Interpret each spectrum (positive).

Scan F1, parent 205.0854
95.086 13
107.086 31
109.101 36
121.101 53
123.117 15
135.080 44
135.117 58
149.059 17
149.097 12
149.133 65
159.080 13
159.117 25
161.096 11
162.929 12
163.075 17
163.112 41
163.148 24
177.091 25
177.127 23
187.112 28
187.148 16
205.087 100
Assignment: The ion is C12H13O3+. Observed at 1828 s.

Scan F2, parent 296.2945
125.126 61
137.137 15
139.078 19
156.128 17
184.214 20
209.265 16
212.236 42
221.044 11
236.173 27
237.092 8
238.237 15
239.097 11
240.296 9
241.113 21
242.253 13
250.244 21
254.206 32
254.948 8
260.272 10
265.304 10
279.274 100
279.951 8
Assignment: Best ion formula, uncertain: C19H38NO+. Much of the strong signal is not assigned to this ion. Observed at 1835 s.

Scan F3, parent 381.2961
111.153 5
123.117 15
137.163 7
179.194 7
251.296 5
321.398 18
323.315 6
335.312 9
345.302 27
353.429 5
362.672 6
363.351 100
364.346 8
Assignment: Best ion formula, uncertain: C21H42NaO4+. This scan alone may not settle the call. Observed at 1836 s.

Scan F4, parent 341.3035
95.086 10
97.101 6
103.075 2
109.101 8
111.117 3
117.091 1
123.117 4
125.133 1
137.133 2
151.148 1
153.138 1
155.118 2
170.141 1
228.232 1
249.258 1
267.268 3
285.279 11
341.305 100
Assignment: Likely the lipid MG 18:0 (C21H42O4, [M+H-H2O]+). Confidence 0.83. Observed at 1837 s.
Fragment ions: 341.305 C21H41O3+ (precursor); 285.279 C18H37O2+ (C3H4O lost); 267.268 C18H35O+ (C3H6O2 lost); 249.258 C18H33+ (C3H8O3 lost); 151.148 C11H19+; 137.133 C10H17+; 125.133 C9H17+; 123.117 C9H15+; 117.091 C6H13O2+; 111.117 C8H15+; 109.101 C8H13+; 103.075 C5H11O2+; 97.101 C7H13+; 95.086 C7H11+

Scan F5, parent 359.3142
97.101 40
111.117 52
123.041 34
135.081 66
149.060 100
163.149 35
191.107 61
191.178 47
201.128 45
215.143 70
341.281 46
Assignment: Best ion formula, uncertain: C21H43O4+. This scan alone may not settle the call. Observed at 1837 s.

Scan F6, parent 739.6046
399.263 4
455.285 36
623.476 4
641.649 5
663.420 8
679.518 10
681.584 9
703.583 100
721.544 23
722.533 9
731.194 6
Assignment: Best ion formula, uncertain: C42H84NaO8+. Another ion of the same compound would help confirm this. Confidence 0.60. Observed at 1846 s.

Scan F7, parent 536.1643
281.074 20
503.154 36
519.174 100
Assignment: Reads as siloxane background ion. This scan alone may not settle the call. Confidence 0.93. Observed at 1867 s.

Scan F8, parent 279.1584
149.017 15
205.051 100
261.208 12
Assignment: Best ion formula, uncertain: C16H23O4+. This scan alone may not settle the call. Much of the strong signal is not assigned to this ion. Observed at 1868 s.

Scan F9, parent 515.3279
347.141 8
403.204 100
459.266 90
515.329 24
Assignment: C31H48O4P+; most likely C31H47O4P as [M+H]+. No structure assigned. Confidence 0.85. Observed at 1881 s.
Fragment ions: 515.329 C31H48O4P+ (precursor); 459.266 C27H40O4P+ (C4H8 lost); 403.204 C23H32O4P+; 347.141 C19H24O4P+

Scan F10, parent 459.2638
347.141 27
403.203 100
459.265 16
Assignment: Best ion formula, uncertain: C27H40O4P+. Confidence 0.54. Observed at 1895 s.
Fragment ions: 459.265 C27H40O4P+ (precursor); 403.203 C23H32O4P+ (C4H8 lost); 347.141 C19H24O4P+

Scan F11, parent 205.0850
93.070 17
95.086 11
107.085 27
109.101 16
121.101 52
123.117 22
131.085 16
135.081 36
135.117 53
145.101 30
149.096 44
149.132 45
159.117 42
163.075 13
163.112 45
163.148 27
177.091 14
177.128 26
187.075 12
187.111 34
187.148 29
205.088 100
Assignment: Best ion formula, uncertain: C12H13O3+. This scan alone may not settle the call. Observed at 1896 s.

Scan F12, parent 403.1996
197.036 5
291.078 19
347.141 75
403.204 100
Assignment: Best ion formula, uncertain: C23H32O4P+. Confidence 0.60. Observed at 1898 s.
Chance of each structure for C23H31O4P [M+H]+: Cc1cc2c(c(C(C)(C)C)c1)OP(=O)(O)Oc1c(cc(C)cc1C(C)(C)C)C2, p=0.16; something else, p=0.84
Fragment ions: 403.204 C23H32O4P+ (precursor); 347.141 C19H24O4P+ (C4H8 lost); 291.078 C15H16O4P+; 197.036 C9H10O3P+

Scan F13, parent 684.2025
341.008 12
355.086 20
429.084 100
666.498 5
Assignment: Reads as siloxane background ion. Confidence 0.95. Observed at 1909 s.

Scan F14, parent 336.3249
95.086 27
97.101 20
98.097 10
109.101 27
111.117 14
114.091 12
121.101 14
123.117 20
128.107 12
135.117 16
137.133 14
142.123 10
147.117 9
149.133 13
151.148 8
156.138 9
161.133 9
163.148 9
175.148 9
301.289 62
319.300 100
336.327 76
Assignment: Best ion formula, uncertain: C22H42NO+. Confidence 0.86. Observed at 1920 s.
Fragment ions: 336.327 C22H42NO+ (precursor); 319.300 C22H39O+ (NH3 lost); 301.289 C22H37+ (H2O + NH3 lost); 175.148 C13H19+; 163.148 C12H19+; 161.133 C12H17+; 156.138 C9H18NO+; 151.148 C11H19+; 149.133 C11H17+; 147.117 C11H15+; 142.123 C8H16NO+; 137.133 C10H17+; 135.117 C10H15+; 128.107 C7H14NO+; 123.117 C9H15+; 121.101 C9H13+; 114.091 C6H12NO+; 111.117 C8H15+; 109.101 C8H13+; 98.097 C6H12N+; 97.101 C7H13+; 95.086 C7H11+

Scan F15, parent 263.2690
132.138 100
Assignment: Best ion formula, uncertain: C14H35N2O2+. Confidence 0.74. Observed at 1928 s.
Fragment ions: 132.138 C7H18NO+

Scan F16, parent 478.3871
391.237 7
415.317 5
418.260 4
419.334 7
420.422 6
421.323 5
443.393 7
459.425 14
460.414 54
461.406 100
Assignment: Best ion formula, uncertain: C29H52NO4+. This scan alone may not settle the call. Much of the strong signal is not assigned to this ion. Observed at 1931 s.

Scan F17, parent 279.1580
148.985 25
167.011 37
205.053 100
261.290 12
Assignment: The ion is C16H23O4+. This scan alone may not settle the call. Much of the strong signal is not assigned to this ion. Observed at 1933 s.

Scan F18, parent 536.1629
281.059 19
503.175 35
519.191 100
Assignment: Reads as siloxane background ion. This scan alone may not settle the call. Confidence 0.93. Observed at 1935 s.

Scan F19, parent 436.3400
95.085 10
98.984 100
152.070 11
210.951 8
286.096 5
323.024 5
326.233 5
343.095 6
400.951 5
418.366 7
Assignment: Best ion formula, uncertain: C26H46NO4+. This scan alone may not settle the call. Much of the strong signal is not assigned to this ion. Observed at 1937 s.

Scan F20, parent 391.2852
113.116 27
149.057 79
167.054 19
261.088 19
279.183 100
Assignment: Best ion formula, uncertain: C24H39O4+. This scan alone may not settle the call. Much of the strong signal is not assigned to this ion. Observed at 1950 s.

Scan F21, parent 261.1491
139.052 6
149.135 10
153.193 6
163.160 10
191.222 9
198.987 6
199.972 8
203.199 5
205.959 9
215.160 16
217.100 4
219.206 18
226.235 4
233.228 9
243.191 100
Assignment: Best ion formula, uncertain: C16H21O3+. This scan alone may not settle the call. Much of the strong signal is not assigned to this ion. Observed at 1953 s.

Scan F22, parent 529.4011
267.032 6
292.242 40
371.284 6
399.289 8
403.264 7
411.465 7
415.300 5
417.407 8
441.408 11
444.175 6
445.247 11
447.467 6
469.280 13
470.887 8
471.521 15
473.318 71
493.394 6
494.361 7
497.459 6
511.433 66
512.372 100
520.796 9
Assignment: Best ion formula, uncertain: C32H53N2O4+. Observed at 1958 s.

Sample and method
Sample origin: Homo sapiens
Instrument: LTQ Orbitrap Velos
Treatment: mock infection (control)
Method: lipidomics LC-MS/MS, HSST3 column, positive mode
Material: primary lung fibroblasts
Time: 12 h
Title: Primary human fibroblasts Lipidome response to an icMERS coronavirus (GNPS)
